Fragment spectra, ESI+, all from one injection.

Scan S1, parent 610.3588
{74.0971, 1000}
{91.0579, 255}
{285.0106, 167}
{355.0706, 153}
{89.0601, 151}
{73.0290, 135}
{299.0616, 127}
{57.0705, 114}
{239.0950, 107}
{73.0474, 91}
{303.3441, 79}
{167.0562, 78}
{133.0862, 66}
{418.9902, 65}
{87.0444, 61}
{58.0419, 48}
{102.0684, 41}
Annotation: Fragments with one fitting formula: 133.0862 C6H13O3+, 89.0601 C4H9O2+, 87.0444 C4H7O2+, 74.0971 C4H12N+, 73.0290 C3H5O2+, 57.0705 C4H9+. Possible markers: 89.0601 (polyethylene glycol unit). tR 561 s.

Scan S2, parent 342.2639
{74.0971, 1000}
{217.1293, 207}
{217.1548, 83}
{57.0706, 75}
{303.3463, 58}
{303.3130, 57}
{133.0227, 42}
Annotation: Peaks explained: 74.0971 C4H12N+, 57.0706 C4H9+. Best ion formula, uncertain: C19H36NO4+. tR 565 s.

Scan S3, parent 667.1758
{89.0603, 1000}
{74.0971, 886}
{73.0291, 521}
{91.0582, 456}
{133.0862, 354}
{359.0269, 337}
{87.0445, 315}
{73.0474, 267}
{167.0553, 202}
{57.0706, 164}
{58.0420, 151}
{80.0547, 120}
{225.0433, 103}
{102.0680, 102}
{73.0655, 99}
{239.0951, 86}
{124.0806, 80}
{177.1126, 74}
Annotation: Fragments with one fitting formula: 133.0862 C6H13O3+, 89.0603 C4H9O2+, 87.0445 C4H7O2+, 74.0971 C4H12N+, 73.0655 C4H9O+, 73.0291 C3H5O2+, 57.0706 C4H9+. Possible markers: 133.0862 (polyethylene glycol unit), 89.0603 (polyethylene glycol unit). tR 558 s.

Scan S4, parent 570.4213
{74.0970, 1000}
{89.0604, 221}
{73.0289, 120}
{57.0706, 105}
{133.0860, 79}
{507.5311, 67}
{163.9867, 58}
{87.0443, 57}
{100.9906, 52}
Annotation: Best ion formula, uncertain: C28H60NO10+. The call may need more than this one scan. tR 557 s.

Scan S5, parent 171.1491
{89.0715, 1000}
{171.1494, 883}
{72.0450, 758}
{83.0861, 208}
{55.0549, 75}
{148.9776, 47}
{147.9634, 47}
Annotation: Fragment formulas: 89.0715 C3H9N2O+, 83.0861 C6H11+, 72.0450 C3H6NO+, 55.0549 C4H7+. Likely formula C9H18N2O ([M+H]+, ion C9H19N2O+). tR 576 s.
Ranked candidates for C9H18N2O [M+H]+: 3-Cyclohexyl-1,1-dimethylurea, CN(C)C(=O)NC1CCCCC1 0.14; something else 0.86

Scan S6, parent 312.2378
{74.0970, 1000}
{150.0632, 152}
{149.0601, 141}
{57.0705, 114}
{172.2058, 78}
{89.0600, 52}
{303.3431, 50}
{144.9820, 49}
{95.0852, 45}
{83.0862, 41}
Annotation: Fragments with one fitting formula: 89.0600 C4H9O2+, 74.0970 C4H12N+, 57.0705 C4H9+. tR 584 s.

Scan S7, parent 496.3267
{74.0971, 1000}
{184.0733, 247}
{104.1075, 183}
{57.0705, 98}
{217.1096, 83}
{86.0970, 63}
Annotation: Best ion formula, uncertain: C27H46NO7+. The call may need more than this one scan. tR 584 s.

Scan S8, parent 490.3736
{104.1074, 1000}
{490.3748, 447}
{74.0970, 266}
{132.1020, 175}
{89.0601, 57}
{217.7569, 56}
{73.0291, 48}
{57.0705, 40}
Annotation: Assigned ions: 132.1020 C6H14NO2+, 104.1074 C5H14NO+, 74.0970 C4H12N+, 73.0291 C3H5O2+. Likely LDGCC 16:0, CCCCCCCCCCCCCCCC(=O)OCC(O)COC(OCC[N+](C)(C)C)C(=O)[O-] or a close isomer (C26H51NO7, [M+H]+). tR 578 s.
Ranked candidates for C26H51NO7 [M+H]+: LDGCC 16:0, CCCCCCCCCCCCCCCC(=O)OCC(O)COC(OCC[N+](C)(C)C)C(=O)[O-] 0.81; something else 0.19

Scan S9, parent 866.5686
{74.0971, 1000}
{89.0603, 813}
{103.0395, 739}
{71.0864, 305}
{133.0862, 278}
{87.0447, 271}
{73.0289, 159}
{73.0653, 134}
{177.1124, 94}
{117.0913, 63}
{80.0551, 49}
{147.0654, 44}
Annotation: Fragments with one fitting formula: 133.0862 C6H13O3+, 117.0913 C6H13O2+, 103.0395 C4H7O3+, 89.0603 C4H9O2+, 87.0447 C4H7O2+, 74.0971 C4H12N+, 73.0653 C4H9O+, 73.0289 C3H5O2+. Possible markers: 133.0862 (polyethylene glycol unit), 89.0603 (polyethylene glycol unit). tR 554 s.

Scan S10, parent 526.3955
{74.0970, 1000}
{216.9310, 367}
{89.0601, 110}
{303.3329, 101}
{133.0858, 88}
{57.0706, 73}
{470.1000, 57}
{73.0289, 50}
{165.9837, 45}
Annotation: Fragments with one fitting formula: 89.0601 C4H9O2+, 74.0970 C4H12N+, 57.0706 C4H9+. tR 557 s.

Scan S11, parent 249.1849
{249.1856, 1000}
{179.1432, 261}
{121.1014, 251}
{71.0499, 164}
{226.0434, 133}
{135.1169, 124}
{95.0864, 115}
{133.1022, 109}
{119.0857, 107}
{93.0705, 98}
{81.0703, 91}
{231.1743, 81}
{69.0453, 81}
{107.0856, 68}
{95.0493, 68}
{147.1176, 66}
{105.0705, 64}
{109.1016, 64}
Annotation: Neutral losses: H2O to 231.1743. Main product ions: 179.1432 C12H19O+, 121.1014 C9H13+. Likely formula C16H24O2 ([M+H]+, ion C16H25O2+). tR 567 s.

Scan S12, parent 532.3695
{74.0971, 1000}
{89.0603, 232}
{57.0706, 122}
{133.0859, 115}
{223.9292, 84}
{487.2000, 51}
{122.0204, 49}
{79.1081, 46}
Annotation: Fragments with one fitting formula: 133.0859 C6H13O3+, 89.0603 C4H9O2+, 74.0971 C4H12N+, 57.0706 C4H9+. Possible markers: 89.0603 (polyethylene glycol unit). tR 570 s.

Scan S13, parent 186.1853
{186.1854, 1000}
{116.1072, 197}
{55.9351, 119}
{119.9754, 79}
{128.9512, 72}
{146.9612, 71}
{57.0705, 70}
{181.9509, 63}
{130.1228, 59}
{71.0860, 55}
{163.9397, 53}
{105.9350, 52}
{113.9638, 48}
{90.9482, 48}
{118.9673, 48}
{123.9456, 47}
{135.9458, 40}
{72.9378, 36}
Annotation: Neutral losses: C4H8 to 130.1228. Assigned ions: 130.1228 C7H16NO+, 116.1072 C6H14NO+, 71.0860 C5H11+, 57.0705 C4H9+. Likely formula C11H23NO ([M+H]+, ion C11H24NO+). tR 562 s.

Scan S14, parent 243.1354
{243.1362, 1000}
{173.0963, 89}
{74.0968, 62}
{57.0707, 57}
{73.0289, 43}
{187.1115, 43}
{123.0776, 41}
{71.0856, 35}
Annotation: [M+Na]+ of C14H20O2; best candidate, uncertain: 2,6-Di-tert-butyl-1,4-benzoquinone, CC(C)(C)C1=CC(=O)C=C(C(C)(C)C)C1=O. Another ion of the same compound would help confirm this. tR 591 s.

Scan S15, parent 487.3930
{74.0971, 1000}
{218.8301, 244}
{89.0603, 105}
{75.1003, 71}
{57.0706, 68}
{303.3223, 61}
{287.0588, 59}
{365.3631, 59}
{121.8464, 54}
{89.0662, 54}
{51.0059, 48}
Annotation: Fragments with one fitting formula: 89.0603 C4H9O2+, 74.0971 C4H12N+, 57.0706 C4H9+. Tentative formulas, best first: C27H55N2O3S+ 0.24. tR 560 s.

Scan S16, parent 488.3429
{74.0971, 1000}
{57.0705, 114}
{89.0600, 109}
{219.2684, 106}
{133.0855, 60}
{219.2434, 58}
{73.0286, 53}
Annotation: Fragments with one fitting formula: 89.0600 C4H9O2+, 74.0971 C4H12N+, 73.0286 C3H5O2+, 57.0705 C4H9+. tR 586 s.

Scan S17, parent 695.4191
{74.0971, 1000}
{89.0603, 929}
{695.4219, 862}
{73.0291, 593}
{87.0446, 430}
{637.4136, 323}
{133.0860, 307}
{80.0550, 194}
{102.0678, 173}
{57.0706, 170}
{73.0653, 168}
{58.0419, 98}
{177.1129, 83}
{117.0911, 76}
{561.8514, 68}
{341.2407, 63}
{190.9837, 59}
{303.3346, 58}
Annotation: The ion is C32H64NaO14+. Likely class: Carboxylic acids and derivatives. Another ion of the same compound would help confirm this. tR 555 s.

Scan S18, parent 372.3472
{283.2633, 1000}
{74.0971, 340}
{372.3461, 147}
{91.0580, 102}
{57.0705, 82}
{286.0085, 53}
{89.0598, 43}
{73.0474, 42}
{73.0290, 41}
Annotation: Main product ions: 283.2633 C18H35O2+, 74.0971 C4H12N+. Tentatively 2-hexadecanoyloxyethyl-(2-hydroxyethyl)-dimethylazanium, CCCCCCCCCCCCCCCC(=O)OCC[N+](C)(C)CCO or a related isomer (C22H46NO3, [M]+). tR 586 s.
Ranked candidates for C22H46NO3 [M]+: 2-hexadecanoyloxyethyl-(2-hydroxyethyl)-dimethylazanium, CCCCCCCCCCCCCCCC(=O)OCC[N+](C)(C)CCO 0.69; something else 0.31

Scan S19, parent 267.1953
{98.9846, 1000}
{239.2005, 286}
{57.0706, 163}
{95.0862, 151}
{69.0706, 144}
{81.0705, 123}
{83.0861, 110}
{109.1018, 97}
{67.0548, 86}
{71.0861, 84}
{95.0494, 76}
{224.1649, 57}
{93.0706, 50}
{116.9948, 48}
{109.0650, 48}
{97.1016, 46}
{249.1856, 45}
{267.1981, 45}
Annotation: Neutral losses: CO to 239.2005. The ion is C16H27O3+. A better scan would help confirm this. Much of the strong signal is not assigned to this ion. tR 585 s.

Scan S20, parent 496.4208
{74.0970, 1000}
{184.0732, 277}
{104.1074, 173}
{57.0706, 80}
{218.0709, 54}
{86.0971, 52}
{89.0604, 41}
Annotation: Fragments with one fitting formula: 104.1074 C5H14NO+, 86.0971 C5H12N+, 74.0970 C4H12N+, 57.0706 C4H9+. Possible markers: 104.1074 (choline). tR 583 s.

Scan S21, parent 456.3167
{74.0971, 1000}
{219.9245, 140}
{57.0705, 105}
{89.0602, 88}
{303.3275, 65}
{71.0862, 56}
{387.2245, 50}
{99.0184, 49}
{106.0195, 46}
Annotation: Tentative formulas, best first: C21H46NO9+ 0.51. Under C21H46NO9+: peaks explained: 89.0602 C4H9O2+, 71.0862 C5H11+, 57.0705 C4H9+. tR 557 s.

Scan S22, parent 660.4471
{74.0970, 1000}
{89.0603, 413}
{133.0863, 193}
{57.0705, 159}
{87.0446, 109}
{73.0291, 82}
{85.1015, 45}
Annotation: Fragments with one fitting formula: 133.0863 C6H13O3+, 89.0603 C4H9O2+, 87.0446 C4H7O2+, 74.0970 C4H12N+, 73.0291 C3H5O2+, 57.0705 C4H9+. Possible markers: 133.0863 (polyethylene glycol unit), 89.0603 (polyethylene glycol unit). Tentative formulas, best first: C38H62NO8+ 0.85. If right, neutral C38H61NO8, [M+H]+. tR 590 s.

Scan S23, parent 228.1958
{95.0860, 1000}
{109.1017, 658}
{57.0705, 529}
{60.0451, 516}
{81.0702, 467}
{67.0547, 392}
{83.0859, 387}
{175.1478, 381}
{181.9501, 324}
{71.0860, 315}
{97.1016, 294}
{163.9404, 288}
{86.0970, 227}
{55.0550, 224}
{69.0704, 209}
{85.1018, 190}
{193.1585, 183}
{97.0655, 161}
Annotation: Neutral losses: H2O + NH3 to 193.1585. Assigned ions: 109.1017 C8H13+, 95.0860 C7H11+. Likely formula C13H25NO2 ([M+H]+, ion C13H26NO2+). tR 572 s.

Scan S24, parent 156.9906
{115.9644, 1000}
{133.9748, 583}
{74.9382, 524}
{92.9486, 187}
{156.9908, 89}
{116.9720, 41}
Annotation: Reads as inorganic or metal-containing ion. tR 582 s.

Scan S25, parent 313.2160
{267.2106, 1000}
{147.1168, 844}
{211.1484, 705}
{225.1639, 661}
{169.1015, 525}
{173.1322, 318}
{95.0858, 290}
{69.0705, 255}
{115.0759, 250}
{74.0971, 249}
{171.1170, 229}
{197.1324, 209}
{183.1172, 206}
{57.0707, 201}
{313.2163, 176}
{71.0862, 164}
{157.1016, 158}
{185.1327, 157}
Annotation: Neutral losses: CH2O2 to 267.2106. Fragments: 225.1639 C17H21+, 211.1484 C16H19+, 169.1015 C13H13+, 147.1168 C11H15+. The ion is C21H29O2+. Likely class: Prenol lipids. tR 568 s.

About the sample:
Mass spectrometer: Q Exactive HF
This injection: run type: blank
Data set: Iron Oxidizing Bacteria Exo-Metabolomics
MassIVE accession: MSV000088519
